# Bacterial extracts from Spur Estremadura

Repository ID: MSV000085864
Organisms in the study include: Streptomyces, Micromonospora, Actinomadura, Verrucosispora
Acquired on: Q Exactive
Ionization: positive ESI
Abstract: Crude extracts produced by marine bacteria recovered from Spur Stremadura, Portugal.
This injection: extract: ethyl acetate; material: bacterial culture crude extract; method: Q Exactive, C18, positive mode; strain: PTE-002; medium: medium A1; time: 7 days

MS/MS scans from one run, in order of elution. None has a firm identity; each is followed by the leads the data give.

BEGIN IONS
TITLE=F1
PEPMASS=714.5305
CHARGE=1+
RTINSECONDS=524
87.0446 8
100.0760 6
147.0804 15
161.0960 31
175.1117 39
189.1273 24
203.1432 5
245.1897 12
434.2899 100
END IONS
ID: Ranked ion formulas (unconfirmed): C43H72NO7+ (100% of fragment height). Top candidate: [M+H]+ of C43H71NO7. Under C43H72NO7+: main product ions: 434.2899 C25H40NO5+, 245.1897 C17H25O+, 203.1432 C14H19O+, 189.1273 C13H17O+, 175.1117 C12H15O+, 161.0960 C11H13O+, 147.0804 C10H11O+, 100.0760 C5H10NO+, 87.0446 C4H7O2+. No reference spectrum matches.

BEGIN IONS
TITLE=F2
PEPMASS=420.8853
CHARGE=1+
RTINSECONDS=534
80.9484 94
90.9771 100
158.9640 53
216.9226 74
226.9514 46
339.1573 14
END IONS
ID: Reads as inorganic or metal-containing ion. Confidence 0.80.

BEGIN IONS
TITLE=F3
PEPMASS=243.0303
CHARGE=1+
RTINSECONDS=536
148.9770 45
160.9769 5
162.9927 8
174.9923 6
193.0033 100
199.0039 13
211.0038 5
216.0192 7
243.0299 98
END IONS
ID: Reads as metal adduct ion. Confidence 0.58.

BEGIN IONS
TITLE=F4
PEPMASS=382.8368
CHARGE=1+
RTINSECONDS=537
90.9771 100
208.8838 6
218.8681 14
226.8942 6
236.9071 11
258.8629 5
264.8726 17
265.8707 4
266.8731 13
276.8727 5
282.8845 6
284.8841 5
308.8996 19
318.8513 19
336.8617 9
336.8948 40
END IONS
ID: Reads as inorganic or metal-containing ion. Confidence 0.80.

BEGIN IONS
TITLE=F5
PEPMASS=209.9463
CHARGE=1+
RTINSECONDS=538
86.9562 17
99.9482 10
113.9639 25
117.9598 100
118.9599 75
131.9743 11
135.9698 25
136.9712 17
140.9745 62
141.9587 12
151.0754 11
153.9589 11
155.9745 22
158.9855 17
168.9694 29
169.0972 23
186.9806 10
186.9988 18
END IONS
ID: Reads as inorganic or metal-containing ion. Confidence 0.65.

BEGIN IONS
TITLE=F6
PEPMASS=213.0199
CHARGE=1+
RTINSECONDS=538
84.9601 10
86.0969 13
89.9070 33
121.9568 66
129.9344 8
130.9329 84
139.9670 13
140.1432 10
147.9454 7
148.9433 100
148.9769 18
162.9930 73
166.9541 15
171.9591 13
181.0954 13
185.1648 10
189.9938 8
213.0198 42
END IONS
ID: Precursor loses C3H9NO2 to 121.9568. No formula scored well. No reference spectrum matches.

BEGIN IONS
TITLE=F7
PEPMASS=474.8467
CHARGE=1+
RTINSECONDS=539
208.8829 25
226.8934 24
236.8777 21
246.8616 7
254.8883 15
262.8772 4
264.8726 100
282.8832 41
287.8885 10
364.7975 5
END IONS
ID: Reads as inorganic or metal-containing ion. Confidence 0.80.

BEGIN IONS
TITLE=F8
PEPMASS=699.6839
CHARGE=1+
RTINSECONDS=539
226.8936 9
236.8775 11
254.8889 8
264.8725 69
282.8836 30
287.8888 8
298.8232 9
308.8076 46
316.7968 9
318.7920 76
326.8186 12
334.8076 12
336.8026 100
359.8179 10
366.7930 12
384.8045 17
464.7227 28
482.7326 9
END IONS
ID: Reads as inorganic or metal-containing ion. Confidence 0.65.

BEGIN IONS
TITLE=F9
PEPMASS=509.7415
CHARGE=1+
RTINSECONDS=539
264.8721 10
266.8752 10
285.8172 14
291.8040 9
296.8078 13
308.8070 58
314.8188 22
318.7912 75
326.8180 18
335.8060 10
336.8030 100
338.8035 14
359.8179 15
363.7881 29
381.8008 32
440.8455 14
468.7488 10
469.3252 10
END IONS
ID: Reads as inorganic or metal-containing ion. Confidence 0.65.

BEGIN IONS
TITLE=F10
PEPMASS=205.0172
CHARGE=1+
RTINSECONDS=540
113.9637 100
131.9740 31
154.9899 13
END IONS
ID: Reads as inorganic or metal-containing ion. Confidence 0.80.

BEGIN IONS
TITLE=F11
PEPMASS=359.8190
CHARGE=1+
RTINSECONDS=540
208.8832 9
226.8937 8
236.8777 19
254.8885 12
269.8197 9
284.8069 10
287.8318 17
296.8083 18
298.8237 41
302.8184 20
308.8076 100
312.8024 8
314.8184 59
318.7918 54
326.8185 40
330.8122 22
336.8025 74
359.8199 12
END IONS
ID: Reads as inorganic or metal-containing ion. Confidence 0.80.

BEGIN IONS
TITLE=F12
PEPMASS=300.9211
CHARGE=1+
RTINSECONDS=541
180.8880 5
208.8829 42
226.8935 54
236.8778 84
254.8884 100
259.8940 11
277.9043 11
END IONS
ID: Reads as inorganic or metal-containing ion. Confidence 0.80.

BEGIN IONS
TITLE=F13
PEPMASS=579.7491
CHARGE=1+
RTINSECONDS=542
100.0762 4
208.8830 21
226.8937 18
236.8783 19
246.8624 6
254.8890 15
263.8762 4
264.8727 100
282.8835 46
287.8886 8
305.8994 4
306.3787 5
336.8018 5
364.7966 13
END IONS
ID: Reads as inorganic or metal-containing ion. Confidence 0.80.

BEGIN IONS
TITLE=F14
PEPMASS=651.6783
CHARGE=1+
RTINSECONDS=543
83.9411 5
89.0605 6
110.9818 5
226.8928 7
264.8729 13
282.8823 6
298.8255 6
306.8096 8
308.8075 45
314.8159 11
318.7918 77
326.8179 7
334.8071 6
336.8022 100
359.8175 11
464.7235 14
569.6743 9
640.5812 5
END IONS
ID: Reads as inorganic or metal-containing ion. Confidence 0.80.

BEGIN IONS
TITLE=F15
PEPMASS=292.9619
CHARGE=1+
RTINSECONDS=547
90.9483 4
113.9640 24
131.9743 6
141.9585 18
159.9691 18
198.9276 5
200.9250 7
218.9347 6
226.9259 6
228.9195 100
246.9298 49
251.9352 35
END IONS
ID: Reads as inorganic or metal-containing ion. Confidence 0.80.

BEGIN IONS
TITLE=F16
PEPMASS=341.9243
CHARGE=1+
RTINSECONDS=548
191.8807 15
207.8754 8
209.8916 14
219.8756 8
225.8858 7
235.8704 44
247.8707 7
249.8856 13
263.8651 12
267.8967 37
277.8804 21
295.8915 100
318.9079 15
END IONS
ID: Reads as inorganic or metal-containing ion. Confidence 0.80.

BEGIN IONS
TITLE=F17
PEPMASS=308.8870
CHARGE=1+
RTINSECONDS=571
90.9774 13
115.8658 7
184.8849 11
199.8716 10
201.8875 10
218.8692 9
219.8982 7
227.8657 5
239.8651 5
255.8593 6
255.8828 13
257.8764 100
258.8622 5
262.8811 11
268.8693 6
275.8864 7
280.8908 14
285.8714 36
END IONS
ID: Reads as inorganic or metal-containing ion. Confidence 0.80.

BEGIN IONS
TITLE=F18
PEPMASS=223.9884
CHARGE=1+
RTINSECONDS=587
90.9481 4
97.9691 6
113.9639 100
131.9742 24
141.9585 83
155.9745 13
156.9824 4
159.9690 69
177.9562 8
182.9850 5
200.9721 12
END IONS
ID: Reads as inorganic or metal-containing ion. Confidence 0.80.

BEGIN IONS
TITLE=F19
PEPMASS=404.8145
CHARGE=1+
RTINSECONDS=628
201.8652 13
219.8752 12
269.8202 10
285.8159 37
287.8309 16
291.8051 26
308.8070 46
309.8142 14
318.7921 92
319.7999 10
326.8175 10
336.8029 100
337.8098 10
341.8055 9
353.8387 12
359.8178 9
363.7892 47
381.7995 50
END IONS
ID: Reads as inorganic or metal-containing ion. Confidence 0.80.

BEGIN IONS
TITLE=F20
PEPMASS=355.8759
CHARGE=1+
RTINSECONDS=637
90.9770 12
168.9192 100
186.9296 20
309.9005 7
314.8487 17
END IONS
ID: Reads as inorganic or metal-containing ion. Confidence 0.80.

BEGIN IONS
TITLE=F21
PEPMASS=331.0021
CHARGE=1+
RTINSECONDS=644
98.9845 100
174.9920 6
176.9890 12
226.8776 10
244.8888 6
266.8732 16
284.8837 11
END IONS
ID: Reads as inorganic or metal-containing ion. Confidence 0.80.

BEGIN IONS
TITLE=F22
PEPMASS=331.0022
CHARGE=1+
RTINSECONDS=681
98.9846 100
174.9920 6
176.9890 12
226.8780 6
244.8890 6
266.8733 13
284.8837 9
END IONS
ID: Reads as inorganic or metal-containing ion. Confidence 0.80.

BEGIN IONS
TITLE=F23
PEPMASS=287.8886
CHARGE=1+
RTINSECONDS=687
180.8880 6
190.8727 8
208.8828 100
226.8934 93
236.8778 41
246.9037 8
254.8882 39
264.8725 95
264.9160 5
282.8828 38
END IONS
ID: Reads as inorganic or metal-containing ion. Confidence 0.80.
